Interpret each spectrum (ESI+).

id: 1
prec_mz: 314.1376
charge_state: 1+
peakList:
  - [286.107, 7393, "C16H16NO4+ (loss of C2H4)"]
  - [268.097, 10000, "C16H14NO3+ (loss of C2H6O)"]
  - [268.021, 618]
  - [232.173, 615]
  - [213.939, 528]
  - [149.060, 3149, "C9H9O2+"]
  - [111.984, 478]
  - [109.119, 533]
  - [100.060, 470]
  - [84.960, 563]
  - [77.942, 471]
Likely Coumarin 314, CCOC(=O)c1cc2cc3c4c(c2oc1=O)CCCN4CCC3 or a close isomer (C18H19NO4, [M+H]+). Class: Coumarins and derivatives. Observed at 34 s.
Ranked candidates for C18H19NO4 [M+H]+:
  Coumarin 314, CCOC(=O)c1cc2cc3c4c(c2oc1=O)CCCN4CCC3 0.46
  something else 0.54

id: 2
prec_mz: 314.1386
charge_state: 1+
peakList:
  - [286.107, 6001, "C16H16NO4+ (loss of C2H4)"]
  - [268.096, 10000, "C16H14NO3+ (loss of C2H6O)"]
  - [149.060, 3237, "C9H9O2+"]
  - [84.959, 740]
  - [53.930, 491]
  - [50.964, 563]
Likely Coumarin 314, CCOC(=O)c1cc2cc3c4c(c2oc1=O)CCCN4CCC3 or a close isomer (C18H19NO4, [M+H]+). Class: Coumarins and derivatives. Observed at 66 s.
Ranked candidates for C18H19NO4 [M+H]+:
  Coumarin 314, CCOC(=O)c1cc2cc3c4c(c2oc1=O)CCCN4CCC3 0.47
  something else 0.53

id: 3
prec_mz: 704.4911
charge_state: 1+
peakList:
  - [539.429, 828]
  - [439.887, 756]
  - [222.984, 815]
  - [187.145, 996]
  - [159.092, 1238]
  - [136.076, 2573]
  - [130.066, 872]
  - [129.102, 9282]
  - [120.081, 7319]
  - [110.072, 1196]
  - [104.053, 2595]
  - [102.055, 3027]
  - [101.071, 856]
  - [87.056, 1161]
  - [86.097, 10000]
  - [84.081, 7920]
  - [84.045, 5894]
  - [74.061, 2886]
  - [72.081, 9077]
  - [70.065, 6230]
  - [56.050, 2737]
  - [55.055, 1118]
No annotation. Observed at 233 s.

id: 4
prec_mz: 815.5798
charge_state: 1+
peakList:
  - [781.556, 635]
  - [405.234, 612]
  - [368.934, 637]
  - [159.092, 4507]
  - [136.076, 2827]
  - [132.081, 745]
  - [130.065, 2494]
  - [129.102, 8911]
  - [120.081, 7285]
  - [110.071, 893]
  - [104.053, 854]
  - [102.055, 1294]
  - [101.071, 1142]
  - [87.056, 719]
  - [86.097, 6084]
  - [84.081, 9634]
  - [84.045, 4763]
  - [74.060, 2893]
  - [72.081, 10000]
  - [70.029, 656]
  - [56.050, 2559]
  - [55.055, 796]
Unassigned. Observed at 233 s.

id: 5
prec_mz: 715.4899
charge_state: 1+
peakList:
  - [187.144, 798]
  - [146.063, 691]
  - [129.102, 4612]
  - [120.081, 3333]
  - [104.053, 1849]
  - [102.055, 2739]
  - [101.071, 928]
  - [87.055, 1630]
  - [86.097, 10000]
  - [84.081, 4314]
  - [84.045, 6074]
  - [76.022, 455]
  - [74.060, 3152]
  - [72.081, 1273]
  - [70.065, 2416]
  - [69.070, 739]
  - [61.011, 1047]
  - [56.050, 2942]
Not annotated. Observed at 243 s.

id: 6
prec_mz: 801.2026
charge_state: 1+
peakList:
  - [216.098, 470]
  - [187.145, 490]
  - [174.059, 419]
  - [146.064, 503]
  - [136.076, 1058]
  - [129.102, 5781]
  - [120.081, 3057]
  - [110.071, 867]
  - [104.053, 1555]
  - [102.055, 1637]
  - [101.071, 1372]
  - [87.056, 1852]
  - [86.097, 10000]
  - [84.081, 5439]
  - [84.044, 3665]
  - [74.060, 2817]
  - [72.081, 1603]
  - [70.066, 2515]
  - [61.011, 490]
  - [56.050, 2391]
No confident match or formula. Observed at 244 s.

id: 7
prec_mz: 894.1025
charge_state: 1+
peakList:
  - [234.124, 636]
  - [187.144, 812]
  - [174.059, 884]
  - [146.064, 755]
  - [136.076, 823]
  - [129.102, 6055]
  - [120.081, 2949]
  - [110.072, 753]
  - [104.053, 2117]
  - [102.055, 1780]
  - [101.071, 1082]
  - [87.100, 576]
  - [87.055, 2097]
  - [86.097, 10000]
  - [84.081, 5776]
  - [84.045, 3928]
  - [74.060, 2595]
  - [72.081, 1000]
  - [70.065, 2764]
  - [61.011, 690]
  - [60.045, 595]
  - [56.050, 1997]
Unassigned. Observed at 244 s.

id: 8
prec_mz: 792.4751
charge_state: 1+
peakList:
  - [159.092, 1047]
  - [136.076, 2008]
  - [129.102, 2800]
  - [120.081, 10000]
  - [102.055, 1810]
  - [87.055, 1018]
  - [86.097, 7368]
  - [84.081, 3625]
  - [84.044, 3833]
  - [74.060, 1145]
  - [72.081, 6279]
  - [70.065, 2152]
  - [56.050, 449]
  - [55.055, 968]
Unknown. Observed at 251 s.

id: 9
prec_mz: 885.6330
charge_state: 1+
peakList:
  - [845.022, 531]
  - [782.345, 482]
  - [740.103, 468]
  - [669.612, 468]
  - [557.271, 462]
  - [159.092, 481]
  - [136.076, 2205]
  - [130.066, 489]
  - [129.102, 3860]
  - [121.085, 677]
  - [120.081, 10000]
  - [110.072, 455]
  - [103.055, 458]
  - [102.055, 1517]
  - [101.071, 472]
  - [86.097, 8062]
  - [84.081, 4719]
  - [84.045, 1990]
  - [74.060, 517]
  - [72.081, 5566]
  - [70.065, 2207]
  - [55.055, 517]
Unassigned. Observed at 259 s.

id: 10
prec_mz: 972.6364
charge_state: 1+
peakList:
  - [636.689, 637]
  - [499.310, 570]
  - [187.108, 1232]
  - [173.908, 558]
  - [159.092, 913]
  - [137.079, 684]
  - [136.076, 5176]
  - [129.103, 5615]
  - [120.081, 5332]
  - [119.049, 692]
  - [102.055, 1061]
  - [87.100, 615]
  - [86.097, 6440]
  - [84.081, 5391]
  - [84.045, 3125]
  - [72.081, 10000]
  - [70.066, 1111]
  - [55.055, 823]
No annotation. Observed at 264 s.

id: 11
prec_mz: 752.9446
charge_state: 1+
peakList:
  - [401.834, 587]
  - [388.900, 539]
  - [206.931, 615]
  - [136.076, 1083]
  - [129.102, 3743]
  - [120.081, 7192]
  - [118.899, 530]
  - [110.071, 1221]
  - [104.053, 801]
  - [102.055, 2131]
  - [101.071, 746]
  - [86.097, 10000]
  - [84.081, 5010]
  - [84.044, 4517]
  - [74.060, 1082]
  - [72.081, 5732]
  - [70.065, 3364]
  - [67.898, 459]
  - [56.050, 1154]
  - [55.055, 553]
No confident match or formula. Observed at 265 s.

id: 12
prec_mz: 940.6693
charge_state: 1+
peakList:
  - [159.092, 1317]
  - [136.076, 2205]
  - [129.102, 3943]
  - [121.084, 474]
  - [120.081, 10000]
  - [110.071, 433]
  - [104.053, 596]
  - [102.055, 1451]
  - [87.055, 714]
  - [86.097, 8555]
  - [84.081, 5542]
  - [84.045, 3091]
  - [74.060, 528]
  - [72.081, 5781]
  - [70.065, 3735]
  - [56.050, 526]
Not annotated. Observed at 267 s.

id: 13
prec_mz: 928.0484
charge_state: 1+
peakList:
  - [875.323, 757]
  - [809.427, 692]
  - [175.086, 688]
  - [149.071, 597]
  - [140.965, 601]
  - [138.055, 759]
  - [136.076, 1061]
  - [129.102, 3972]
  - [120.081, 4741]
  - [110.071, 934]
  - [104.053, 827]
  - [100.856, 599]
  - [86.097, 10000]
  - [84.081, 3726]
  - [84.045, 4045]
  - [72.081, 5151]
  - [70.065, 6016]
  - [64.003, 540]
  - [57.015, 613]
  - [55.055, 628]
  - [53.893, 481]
Not annotated. Observed at 308 s.

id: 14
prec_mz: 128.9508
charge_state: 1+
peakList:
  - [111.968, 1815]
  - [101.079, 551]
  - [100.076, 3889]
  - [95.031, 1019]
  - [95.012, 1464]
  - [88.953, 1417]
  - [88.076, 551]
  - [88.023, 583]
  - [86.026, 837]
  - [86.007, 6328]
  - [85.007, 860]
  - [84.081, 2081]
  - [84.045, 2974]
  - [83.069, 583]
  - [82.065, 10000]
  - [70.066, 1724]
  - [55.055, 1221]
No annotation. Observed at 309 s.

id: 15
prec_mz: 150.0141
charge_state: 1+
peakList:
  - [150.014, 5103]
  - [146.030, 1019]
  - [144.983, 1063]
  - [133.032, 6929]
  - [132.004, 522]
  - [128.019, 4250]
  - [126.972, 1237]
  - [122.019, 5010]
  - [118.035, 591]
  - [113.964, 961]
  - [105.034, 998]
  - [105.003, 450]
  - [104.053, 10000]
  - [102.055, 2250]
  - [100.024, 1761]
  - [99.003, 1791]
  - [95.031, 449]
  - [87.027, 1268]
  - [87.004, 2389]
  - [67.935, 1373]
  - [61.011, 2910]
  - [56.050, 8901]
Precursor loses CO to 122.019. Observed at 327 s.

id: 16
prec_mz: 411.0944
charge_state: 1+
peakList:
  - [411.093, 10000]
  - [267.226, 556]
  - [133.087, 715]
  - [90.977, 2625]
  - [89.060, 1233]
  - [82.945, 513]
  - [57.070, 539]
No confident match or formula. Observed at 406 s.

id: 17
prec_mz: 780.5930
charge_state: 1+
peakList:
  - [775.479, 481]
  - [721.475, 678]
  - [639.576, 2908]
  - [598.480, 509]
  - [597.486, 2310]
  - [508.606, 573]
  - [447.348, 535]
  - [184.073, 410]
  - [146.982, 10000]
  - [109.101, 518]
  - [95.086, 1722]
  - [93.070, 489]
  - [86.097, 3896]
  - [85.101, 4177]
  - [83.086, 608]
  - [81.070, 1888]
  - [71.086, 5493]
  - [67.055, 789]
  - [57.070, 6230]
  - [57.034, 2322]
Precursor loses C2H8NO4P to 639.576. Observed at 516 s.

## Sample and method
Run details: a blank or control run
